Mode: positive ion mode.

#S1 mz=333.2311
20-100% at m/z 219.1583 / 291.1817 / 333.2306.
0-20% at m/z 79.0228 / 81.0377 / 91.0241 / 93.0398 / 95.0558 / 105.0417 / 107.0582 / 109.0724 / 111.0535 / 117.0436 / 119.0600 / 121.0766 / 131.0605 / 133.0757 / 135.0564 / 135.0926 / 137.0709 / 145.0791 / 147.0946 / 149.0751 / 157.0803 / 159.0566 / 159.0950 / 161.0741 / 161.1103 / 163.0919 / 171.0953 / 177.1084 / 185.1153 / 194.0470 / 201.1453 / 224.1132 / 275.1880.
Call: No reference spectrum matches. Formula: undetermined. Small ions: 133.0757 C8H9N2+, 131.0605 C8H7N2+, 121.0766 C7H9N2+, 119.0600 C7H7N2+. RT = 265 s

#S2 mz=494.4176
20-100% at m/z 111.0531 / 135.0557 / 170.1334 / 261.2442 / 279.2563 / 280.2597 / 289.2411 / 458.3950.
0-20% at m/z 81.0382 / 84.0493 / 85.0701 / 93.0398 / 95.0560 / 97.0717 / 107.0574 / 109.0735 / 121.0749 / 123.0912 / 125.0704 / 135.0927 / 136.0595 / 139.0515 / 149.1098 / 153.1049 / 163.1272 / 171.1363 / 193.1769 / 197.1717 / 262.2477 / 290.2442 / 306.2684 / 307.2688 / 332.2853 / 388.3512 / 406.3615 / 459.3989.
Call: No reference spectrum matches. Formula: undetermined. Losses from the precursor: 2 H2O to 458.3950. Small ions: 123.0912 C7H11N2+. RT = 263 s

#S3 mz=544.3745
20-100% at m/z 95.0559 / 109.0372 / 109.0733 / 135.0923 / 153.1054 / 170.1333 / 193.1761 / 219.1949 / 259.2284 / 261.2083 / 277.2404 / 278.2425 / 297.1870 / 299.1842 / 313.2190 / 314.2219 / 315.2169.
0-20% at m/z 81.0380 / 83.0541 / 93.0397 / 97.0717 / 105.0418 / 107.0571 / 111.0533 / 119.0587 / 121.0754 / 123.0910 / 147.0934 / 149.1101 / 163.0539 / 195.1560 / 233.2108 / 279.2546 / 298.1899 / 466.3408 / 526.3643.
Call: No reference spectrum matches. Formula: undetermined. Losses from the precursor: H2O to 526.3643. Small ions: 121.0754 C7H9N2+. RT = 251 s

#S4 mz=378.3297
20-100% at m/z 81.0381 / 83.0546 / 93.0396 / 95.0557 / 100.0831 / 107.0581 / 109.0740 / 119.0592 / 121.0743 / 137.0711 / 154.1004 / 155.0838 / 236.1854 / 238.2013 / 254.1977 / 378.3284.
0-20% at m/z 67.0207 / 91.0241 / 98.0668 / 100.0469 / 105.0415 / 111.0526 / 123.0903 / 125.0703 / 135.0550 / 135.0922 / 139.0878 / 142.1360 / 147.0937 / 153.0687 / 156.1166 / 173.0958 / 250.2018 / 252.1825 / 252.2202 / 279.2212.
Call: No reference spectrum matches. Formula: undetermined. Small ions: 137.0711 C7H9N2O+, 135.0922 C8H11N2+. RT = 254 s

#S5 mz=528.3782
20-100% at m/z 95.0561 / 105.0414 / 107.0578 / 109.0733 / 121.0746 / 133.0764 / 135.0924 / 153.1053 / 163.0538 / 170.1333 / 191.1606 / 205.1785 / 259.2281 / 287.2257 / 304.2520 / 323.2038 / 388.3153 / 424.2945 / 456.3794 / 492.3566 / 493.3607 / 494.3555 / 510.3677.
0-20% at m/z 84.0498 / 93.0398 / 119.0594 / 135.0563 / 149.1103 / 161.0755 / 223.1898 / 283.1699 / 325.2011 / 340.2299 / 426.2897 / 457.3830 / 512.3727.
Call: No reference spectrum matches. Formula: undetermined. Losses from the precursor: H2O to 510.3677, 2 H2O to 492.3566. Small ions: 133.0764 C8H9N2+. RT = 255 s

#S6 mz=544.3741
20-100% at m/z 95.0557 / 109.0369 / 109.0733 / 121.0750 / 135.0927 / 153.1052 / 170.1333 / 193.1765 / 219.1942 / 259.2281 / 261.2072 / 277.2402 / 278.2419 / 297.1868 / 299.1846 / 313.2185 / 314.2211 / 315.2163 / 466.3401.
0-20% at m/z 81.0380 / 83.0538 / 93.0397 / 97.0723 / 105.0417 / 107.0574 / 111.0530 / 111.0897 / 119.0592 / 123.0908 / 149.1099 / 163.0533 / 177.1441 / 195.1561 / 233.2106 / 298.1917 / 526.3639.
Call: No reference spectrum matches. Formula: undetermined. Losses from the precursor: H2O to 526.3639. RT = 252 s

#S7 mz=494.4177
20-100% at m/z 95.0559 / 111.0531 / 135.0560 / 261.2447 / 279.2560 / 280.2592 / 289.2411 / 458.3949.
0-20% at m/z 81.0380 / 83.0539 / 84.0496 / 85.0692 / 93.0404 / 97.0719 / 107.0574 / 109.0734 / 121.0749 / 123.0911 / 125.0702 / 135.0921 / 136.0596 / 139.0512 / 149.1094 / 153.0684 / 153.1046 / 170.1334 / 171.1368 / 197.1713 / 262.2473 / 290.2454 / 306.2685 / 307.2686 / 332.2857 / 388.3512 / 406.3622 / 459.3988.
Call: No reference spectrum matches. Formula: undetermined. Losses from the precursor: 2 H2O to 458.3949. Small ions: 135.0921 C8H11N2+, 123.0911 C7H11N2+. RT = 265 s

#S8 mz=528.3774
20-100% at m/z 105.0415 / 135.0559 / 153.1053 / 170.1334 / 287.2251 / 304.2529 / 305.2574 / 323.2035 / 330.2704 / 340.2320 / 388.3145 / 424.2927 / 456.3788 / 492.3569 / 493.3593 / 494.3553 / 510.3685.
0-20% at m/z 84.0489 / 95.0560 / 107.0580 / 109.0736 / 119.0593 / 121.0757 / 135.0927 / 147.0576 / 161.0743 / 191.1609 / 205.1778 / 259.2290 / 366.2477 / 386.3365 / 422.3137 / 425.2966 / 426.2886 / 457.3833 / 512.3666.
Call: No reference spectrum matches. Formula: undetermined. Small ions: 121.0757 C7H9N2+. RT = 252 s

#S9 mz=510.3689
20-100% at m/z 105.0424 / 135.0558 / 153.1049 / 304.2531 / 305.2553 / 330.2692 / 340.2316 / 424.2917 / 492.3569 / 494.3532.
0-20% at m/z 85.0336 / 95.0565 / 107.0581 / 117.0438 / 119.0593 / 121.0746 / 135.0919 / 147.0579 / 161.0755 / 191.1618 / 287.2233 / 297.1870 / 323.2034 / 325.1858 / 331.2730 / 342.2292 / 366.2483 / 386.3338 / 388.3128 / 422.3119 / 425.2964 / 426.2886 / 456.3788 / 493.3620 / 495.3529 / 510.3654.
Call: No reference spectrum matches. Formula: undetermined. Losses from the precursor: H2O to 492.3569. Small ions: 135.0919 C8H11N2+. RT = 254 s

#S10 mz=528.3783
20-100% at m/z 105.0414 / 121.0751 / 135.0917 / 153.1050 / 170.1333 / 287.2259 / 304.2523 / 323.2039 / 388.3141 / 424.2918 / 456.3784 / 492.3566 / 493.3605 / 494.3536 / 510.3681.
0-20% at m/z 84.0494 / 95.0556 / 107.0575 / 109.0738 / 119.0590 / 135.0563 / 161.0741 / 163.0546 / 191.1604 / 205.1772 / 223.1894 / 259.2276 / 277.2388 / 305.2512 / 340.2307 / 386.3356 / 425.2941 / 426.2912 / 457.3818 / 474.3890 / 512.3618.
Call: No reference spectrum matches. Formula: undetermined. Losses from the precursor: H2O to 510.3681, 2 H2O to 492.3566. Small ions: 163.0546 C13H7+, 135.0917 C8H11N2+. RT = 255 s

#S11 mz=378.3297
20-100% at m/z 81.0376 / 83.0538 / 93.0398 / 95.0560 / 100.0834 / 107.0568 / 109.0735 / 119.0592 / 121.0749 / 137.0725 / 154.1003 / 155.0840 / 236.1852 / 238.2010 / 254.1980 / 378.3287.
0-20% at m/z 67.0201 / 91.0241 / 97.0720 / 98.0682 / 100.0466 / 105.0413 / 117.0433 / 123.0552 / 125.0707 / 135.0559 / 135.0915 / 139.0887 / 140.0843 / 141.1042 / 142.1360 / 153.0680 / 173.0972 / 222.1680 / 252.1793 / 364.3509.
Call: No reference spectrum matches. Formula: undetermined. Small ions: 135.0915 C8H11N2+, 125.0707 C6H9N2O+, 123.0552 C6H7N2O+. RT = 258 s

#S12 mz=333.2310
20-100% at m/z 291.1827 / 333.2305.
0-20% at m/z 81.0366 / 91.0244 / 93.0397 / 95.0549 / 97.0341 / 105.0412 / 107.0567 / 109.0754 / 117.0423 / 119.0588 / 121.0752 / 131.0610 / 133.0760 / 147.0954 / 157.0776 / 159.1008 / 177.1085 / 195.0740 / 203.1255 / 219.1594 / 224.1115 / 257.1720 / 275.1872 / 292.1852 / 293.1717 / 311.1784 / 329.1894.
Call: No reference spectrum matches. Formula: undetermined. Losses from the precursor: C3H6 to 291.1827. Small ions: 133.0760 C8H9N2+, 131.0610 C8H7N2+. RT = 262 s

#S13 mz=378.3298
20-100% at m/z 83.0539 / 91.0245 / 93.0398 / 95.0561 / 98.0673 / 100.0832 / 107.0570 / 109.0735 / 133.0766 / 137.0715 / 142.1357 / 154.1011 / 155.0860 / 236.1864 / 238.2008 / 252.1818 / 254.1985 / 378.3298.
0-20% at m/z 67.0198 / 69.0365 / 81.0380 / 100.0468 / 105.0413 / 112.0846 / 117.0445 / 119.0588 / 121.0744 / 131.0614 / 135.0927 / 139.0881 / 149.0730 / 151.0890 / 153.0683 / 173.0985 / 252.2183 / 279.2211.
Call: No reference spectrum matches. Formula: undetermined. Small ions: 155.0860 C12H11+, 137.0715 C7H9N2O+, 133.0766 C8H9N2+, 117.0445 C7H5N2+. RT = 255 s

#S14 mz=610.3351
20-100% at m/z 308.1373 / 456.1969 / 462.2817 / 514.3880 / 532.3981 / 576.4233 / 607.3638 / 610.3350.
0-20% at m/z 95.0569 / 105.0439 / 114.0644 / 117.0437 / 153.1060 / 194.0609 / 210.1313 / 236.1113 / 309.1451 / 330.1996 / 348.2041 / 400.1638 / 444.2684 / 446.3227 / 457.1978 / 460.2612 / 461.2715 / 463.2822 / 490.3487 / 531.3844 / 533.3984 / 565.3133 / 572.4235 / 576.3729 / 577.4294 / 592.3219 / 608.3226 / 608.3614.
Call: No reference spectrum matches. Formula: undetermined. Losses from the precursor: H2O to 592.3219, CH3NO to 565.3133. RT = 251 s

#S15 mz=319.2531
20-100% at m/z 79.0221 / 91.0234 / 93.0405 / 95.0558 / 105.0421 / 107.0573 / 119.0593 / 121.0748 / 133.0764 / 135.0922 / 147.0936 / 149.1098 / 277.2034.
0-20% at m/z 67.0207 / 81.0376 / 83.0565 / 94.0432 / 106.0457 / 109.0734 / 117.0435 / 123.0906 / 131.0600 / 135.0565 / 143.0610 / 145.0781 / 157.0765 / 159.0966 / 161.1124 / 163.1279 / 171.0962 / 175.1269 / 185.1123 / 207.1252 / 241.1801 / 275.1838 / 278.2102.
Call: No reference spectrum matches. Formula: undetermined. RT = 257 s

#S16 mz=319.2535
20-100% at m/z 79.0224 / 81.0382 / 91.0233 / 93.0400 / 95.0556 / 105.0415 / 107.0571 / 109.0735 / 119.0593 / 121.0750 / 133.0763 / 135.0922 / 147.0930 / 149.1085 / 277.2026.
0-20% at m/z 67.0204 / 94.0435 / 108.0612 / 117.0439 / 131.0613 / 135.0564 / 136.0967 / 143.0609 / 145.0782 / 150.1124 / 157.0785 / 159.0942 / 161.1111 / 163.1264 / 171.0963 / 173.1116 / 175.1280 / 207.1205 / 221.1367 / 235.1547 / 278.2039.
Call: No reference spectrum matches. Formula: undetermined. RT = 254 s

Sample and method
Organism or sample type: Moorena bouillonii
Acquired on: impact HD
Shrimp association: nonshrimp
Latitude and longitude as deposited: 13.45 N, 144.66 E
Extract: dichloromethane-methanol (2:1)
Material: cyanobacterial biomass
Setting: Guam
Title: Moorena bouillonii extracts
MassIVE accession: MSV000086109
